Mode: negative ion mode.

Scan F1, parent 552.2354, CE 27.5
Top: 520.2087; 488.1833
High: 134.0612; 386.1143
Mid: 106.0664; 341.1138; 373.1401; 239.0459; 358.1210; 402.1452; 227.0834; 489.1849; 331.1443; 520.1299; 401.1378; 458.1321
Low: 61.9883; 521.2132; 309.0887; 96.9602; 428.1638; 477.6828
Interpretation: Best ion formula, uncertain: C29H34N3O8-. Estimated probability 0.51.
Peak assignments: 106.0664 = C7H8N-; 134.0612 = C8H8NO-; 227.0834 = C13H11N2O2-; 239.0459 = C13H7N2O3-; 309.0887 = C17H13N2O4-; 331.1443 = C21H19N2O2-; 341.1138 = C18H17N2O5-; 358.1210 = C21H16N3O3-; 373.1401 = C19H21N2O6-; 386.1143 = C19H18N2O7-•; 402.1452 = C23H20N3O4-; 488.1833 = C27H26N3O6-; 520.2087 = C28H30N3O7-

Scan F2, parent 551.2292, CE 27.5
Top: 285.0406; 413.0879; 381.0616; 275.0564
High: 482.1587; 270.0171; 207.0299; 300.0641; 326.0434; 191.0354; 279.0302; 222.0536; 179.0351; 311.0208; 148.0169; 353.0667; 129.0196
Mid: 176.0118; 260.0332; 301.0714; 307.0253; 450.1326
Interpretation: Tentative formulas, best first: C31H35O9- 0.70. If right, neutral C31H36O9, [M-H]-. If C31H35O9-: assigned ions: 413.0879 C21H17O9-, 381.0616 C20H13O8-, 353.0667 C19H13O7-, 301.0714 C16H13O6-, 285.0406 C15H9O6-, 275.0564 C14H11O6-, 207.0299 C10H7O5-, 191.0354 C10H7O4-, 179.0351 C9H7O4-, 129.0196 C5H5O4-.

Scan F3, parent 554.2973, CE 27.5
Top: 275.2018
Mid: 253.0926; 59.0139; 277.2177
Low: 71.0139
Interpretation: Tentative formulas, best first: C28H44NO10- 0.90. If C28H44NO10-: fragment formulas: 277.2177 C18H29O2-, 275.2018 C18H27O2-, 253.0926 C9H17O8-, 71.0139 C3H3O2-, 59.0139 C2H3O2-.

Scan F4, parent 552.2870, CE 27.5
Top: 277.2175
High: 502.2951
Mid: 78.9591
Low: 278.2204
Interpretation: A weak lead: LPC 18:3, C26H48NO7P, [M+Cl]-. Estimated probability 0.60.
Peak assignments: 277.2175 = C18H29O2-

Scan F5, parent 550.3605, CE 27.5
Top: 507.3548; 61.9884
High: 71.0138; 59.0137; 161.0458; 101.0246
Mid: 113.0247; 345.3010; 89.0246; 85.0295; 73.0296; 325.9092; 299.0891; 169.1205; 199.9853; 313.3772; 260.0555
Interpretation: Mass differences fit HNCO to 507.3548. Fragments with one fitting formula: 113.0247 C5H5O3-, 101.0246 C4H5O3-, 89.0246 C3H5O3-, 85.0295 C4H5O2-, 73.0296 C3H5O2-, 71.0138 C3H3O2-, 59.0137 C2H3O2-. Often a marker: 113.0247 (hexuronic acid or hexose fragment); isomers are possible.

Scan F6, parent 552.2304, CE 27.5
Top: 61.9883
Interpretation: Unknown.

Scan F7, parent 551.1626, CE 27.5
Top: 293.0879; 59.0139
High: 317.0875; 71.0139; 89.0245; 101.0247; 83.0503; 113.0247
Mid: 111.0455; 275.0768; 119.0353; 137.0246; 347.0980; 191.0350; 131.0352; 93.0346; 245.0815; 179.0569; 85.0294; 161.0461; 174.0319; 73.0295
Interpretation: Best ion formula, uncertain: C22H31O16-. Estimated probability 0.78.
Peak assignments: 59.0139 = C2H3O2-; 71.0139 = C3H3O2-; 73.0295 = C3H5O2-; 83.0503 = C5H7O-; 85.0294 = C4H5O2-; 89.0245 = C3H5O3-; 93.0346 = C6H5O-; 101.0247 = C4H5O3-; 111.0455 = C6H7O2-; 113.0247 = C5H5O3-; 119.0353 = C4H7O4-; 131.0352 = C5H7O4-; 137.0246 = C7H5O3-; 161.0461 = C6H9O5-; 179.0569 = C6H11O6-; 191.0350 = C10H7O4-; 245.0815 = C14H13O4-; 275.0768 = C11H15O8-; 293.0879 = C11H17O9-; 317.0875 = C13H17O9-; 347.0980 = C14H19O10-

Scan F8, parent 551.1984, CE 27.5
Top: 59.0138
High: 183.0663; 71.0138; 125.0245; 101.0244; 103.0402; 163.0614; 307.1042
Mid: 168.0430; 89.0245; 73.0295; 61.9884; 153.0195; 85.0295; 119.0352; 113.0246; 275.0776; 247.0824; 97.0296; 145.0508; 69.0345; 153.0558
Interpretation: Best ion formula, uncertain: C23H35O15-. Estimated probability 0.86.
Peak assignments: 59.0138 = C2H3O2-; 69.0345 = C4H5O-; 71.0138 = C3H3O2-; 73.0295 = C3H5O2-; 85.0295 = C4H5O2-; 89.0245 = C3H5O3-; 97.0296 = C5H5O2-; 101.0244 = C4H5O3-; 103.0402 = C4H7O3-; 113.0246 = C5H5O3-; 119.0352 = C4H7O4-; 125.0245 = C6H5O3-; 145.0508 = C6H9O4-; 153.0195 = C7H5O4-; 153.0558 = C8H9O3-; 163.0614 = C6H11O5-; 168.0430 = C8H8O4-•; 183.0663 = C9H11O4-; 247.0824 = C10H15O7-; 275.0776 = C11H15O8-; 307.1042 = C12H19O9-

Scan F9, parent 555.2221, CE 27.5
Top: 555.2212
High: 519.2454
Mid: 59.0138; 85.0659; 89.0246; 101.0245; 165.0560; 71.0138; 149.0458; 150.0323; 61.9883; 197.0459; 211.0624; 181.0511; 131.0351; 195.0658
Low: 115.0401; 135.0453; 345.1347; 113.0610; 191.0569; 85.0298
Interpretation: Mass differences fit HCl to 519.2454. Fragments with one fitting formula: 149.0458 C5H9O5-, 115.0401 C5H7O3-, 113.0610 C6H9O2-, 101.0245 C4H5O3-, 89.0246 C3H5O3-, 85.0659 C5H9O-, 85.0298 C4H5O2-, 71.0138 C3H3O2-, 59.0138 C2H3O2-. Often a marker: 89.0246 (lactate); isomers are possible.

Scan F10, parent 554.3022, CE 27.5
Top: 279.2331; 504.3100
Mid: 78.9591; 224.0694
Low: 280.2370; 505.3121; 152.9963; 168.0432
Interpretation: Probably LPC 18:2, C26H50NO7P, as [M+Cl]-. Estimated probability 0.71.
Peak assignments: 279.2331 = C18H31O2-

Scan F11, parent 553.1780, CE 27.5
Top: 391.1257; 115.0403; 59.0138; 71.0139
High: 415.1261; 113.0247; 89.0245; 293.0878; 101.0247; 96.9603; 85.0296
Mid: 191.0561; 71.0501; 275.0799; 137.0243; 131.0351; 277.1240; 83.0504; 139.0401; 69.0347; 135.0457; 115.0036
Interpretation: Best ion formula, uncertain: C22H33O16-. Estimated probability 0.83.
Peak assignments: 59.0138 = C2H3O2-; 69.0347 = C4H5O-; 71.0139 = C3H3O2-; 71.0501 = C4H7O-; 83.0504 = C5H7O-; 85.0296 = C4H5O2-; 89.0245 = C3H5O3-; 101.0247 = C4H5O3-; 113.0247 = C5H5O3-; 115.0036 = C4H3O4-; 115.0403 = C5H7O3-; 131.0351 = C5H7O4-; 135.0457 = C8H7O2-; 137.0243 = C7H5O3-; 139.0401 = C7H7O3-; 191.0561 = C7H11O6-; 277.1240 = C19H17O2-; 293.0878 = C11H17O9-; 391.1257 = C16H23O11-; 415.1261 = C18H23O11-

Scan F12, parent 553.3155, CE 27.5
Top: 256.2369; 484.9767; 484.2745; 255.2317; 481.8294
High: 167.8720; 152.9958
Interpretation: Best ion formula, uncertain: C26H50O10P-. Some main peaks are unassigned, so the spectrum may be mixed.

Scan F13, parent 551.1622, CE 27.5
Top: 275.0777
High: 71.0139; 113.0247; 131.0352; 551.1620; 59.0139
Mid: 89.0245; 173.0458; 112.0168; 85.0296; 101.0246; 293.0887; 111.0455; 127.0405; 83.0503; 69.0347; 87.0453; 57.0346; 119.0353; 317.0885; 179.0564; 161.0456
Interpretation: Best ion formula, uncertain: C22H31O16-. Estimated probability 0.78.
Peak assignments: 57.0346 = C3H5O-; 59.0139 = C2H3O2-; 69.0347 = C4H5O-; 71.0139 = C3H3O2-; 83.0503 = C5H7O-; 85.0296 = C4H5O2-; 87.0453 = C4H7O2-; 89.0245 = C3H5O3-; 101.0246 = C4H5O3-; 111.0455 = C6H7O2-; 112.0168 = C5H4O3-•; 113.0247 = C5H5O3-; 119.0353 = C4H7O4-; 127.0405 = C6H7O3-; 131.0352 = C5H7O4-; 161.0456 = C6H9O5-; 173.0458 = C7H9O5-; 179.0564 = C6H11O6-; 275.0777 = C11H15O8-; 293.0887 = C11H17O9-; 317.0885 = C13H17O9-; 551.1620 = C22H31O16- precursor

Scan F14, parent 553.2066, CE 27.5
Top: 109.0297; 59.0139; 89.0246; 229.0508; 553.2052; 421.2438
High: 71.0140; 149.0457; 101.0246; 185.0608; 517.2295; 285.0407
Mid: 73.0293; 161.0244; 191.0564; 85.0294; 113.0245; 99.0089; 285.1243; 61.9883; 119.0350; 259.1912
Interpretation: Best ion formula, uncertain: C24H38ClO12-. Estimated probability 0.77.
Peak assignments: 59.0139 = C2H3O2-; 71.0140 = C3H3O2-; 73.0293 = C3H5O2-; 85.0294 = C4H5O2-; 89.0246 = C3H5O3-; 99.0089 = C4H3O3-; 101.0246 = C4H5O3-; 109.0297 = C6H5O2-; 113.0245 = C5H5O3-; 119.0350 = C4H7O4-; 149.0457 = C5H9O5-; 161.0244 = C9H5O3-; 185.0608 = C12H9O2-; 191.0564 = C7H11O6-; 229.0508 = C13H9O4-; 259.1912 = C14H27O4-; 285.0407 = C15H9O6-; 421.2438 = C20H37O9-; 517.2295 = C24H37O12-; 553.2052 = C24H38ClO12- precursor

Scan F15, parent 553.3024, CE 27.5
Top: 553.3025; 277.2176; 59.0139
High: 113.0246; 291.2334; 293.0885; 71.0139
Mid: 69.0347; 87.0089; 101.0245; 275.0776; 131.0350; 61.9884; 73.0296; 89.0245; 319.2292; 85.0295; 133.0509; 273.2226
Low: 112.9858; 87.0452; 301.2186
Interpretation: Best ion formula, uncertain: C29H45O10-. Estimated probability 0.59.
Peak assignments: 59.0139 = C2H3O2-; 69.0347 = C4H5O-; 71.0139 = C3H3O2-; 73.0296 = C3H5O2-; 85.0295 = C4H5O2-; 87.0089 = C3H3O3-; 87.0452 = C4H7O2-; 89.0245 = C3H5O3-; 101.0245 = C4H5O3-; 113.0246 = C5H5O3-; 131.0350 = C5H7O4-; 133.0509 = C5H9O4-; 273.2226 = C19H29O-; 275.0776 = C11H15O8-; 277.2176 = C18H29O2-; 291.2334 = C19H31O2-; 293.0885 = C11H17O9-; 301.2186 = C20H29O2-; 319.2292 = C20H31O3-; 553.3025 = C29H45O10- precursor

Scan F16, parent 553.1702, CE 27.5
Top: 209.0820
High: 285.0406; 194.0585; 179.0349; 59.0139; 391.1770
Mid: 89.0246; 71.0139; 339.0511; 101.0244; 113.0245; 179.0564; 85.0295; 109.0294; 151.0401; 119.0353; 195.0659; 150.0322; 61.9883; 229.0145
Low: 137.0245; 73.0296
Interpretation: Tentative formulas, best first: C29H29O11- 0.66. If right, neutral C29H30O11, [M-H]-. If C29H29O11-: main product ions: 339.0511 C18H11O7-, 285.0406 C15H9O6-, 209.0820 C11H13O4-, 195.0659 C10H11O4-, 179.0564 C6H11O6-, 179.0349 C9H7O4-, 151.0401 C8H7O3-, 137.0245 C7H5O3-, 119.0353 C4H7O4-, 113.0245 C5H5O3-, 109.0294 C6H5O2-, 101.0244 C4H5O3-, 89.0246 C3H5O3-, 85.0295 C4H5O2-, 73.0296 C3H5O2-, 71.0139 C3H3O2-, 59.0139 C2H3O2-.

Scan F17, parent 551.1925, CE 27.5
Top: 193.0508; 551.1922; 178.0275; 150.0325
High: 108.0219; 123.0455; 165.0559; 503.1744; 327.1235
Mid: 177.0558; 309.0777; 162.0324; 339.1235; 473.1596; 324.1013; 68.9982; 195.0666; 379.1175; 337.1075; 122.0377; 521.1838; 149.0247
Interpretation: Likely formula C30H32O10 ([M-H]-, ion C30H31O10-). Estimated probability 0.74.
Peak assignments: 68.9982 = C3HO2-; 108.0219 = C6H4O2-•; 122.0377 = C7H6O2-•; 123.0455 = C7H7O2-; 149.0247 = C8H5O3-; 150.0325 = C8H6O3-•; 162.0324 = C9H6O3-•; 165.0559 = C9H9O3-; 177.0558 = C10H9O3-; 178.0275 = C9H6O4-•; 193.0508 = C10H9O4-; 195.0666 = C10H11O4-; 309.0777 = C18H13O5-; 324.1013 = C19H16O5-•; 327.1235 = C19H19O5-; 337.1075 = C20H17O5-; 339.1235 = C20H19O5-; 379.1175 = C22H19O6-; 473.1596 = C28H25O7-; 521.1838 = C29H29O9-; 551.1922 = C30H31O10- precursor

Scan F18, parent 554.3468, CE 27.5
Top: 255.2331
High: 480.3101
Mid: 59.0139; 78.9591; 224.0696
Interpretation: Probably LPC 16:0, C24H50NO7P, as [M+CH3COO]-. Estimated probability 0.76.
Peak assignments: 59.0139 = C2H3O2-; 78.9591 = O3P-; 224.0696 = C7H15NO5P-; 255.2331 = C16H31O2-; 480.3101 = C23H47NO7P-

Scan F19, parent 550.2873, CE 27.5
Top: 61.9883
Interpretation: Tentative formulas, best first: C25H44NO12- 0.72.

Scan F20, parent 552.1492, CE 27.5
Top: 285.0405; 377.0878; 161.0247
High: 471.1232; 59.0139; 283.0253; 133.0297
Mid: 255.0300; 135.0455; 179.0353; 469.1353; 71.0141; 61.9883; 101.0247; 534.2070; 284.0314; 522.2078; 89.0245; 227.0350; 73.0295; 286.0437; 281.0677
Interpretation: Fragments with one fitting formula: 101.0247 C4H5O3-, 89.0245 C3H5O3-, 73.0295 C3H5O2-, 71.0141 C3H3O2-, 59.0139 C2H3O2-. Tentative formulas, best first: C32H26NO6S- 0.35.

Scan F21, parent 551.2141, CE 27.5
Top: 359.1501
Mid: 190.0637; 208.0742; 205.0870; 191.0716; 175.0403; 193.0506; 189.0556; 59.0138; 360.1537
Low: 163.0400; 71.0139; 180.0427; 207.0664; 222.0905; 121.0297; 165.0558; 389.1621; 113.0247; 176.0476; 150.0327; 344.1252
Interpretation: [M-H]- of C27H36O12; a weak lead is COc1cc(CC2COC(c3cc(OC)c(OC4OC(CO)C(O)C(O)C4O)c(OC)c3)C2CO)ccc1O or something close to it. Estimated probability 0.51.
Peak assignments: 59.0138 = C2H3O2-; 71.0139 = C3H3O2-; 121.0297 = C7H5O2-; 163.0400 = C9H7O3-; 165.0558 = C9H9O3-; 175.0403 = C10H7O3-; 189.0556 = C11H9O3-; 190.0637 = C11H10O3-•; 191.0716 = C11H11O3-; 193.0506 = C10H9O4-; 205.0870 = C12H13O3-; 207.0664 = C11H11O4-; 208.0742 = C11H12O4-•; 359.1501 = C20H23O6-; 389.1621 = C21H25O7-

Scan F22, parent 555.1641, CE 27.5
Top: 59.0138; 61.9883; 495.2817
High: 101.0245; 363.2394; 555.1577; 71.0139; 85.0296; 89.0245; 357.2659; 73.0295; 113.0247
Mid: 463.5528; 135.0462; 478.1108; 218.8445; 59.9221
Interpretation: Fragments with one fitting formula: 113.0247 C5H5O3-, 101.0245 C4H5O3-, 89.0245 C3H5O3-, 85.0296 C4H5O2-, 73.0295 C3H5O2-, 71.0139 C3H3O2-, 59.0138 C2H3O2-. Often a marker: 113.0247 (hexuronic acid or hexose fragment), 89.0245 (lactate); isomers are possible.

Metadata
Study organism: Clematis chinensis
Mass spectrometer: Q Exactive
Dataset: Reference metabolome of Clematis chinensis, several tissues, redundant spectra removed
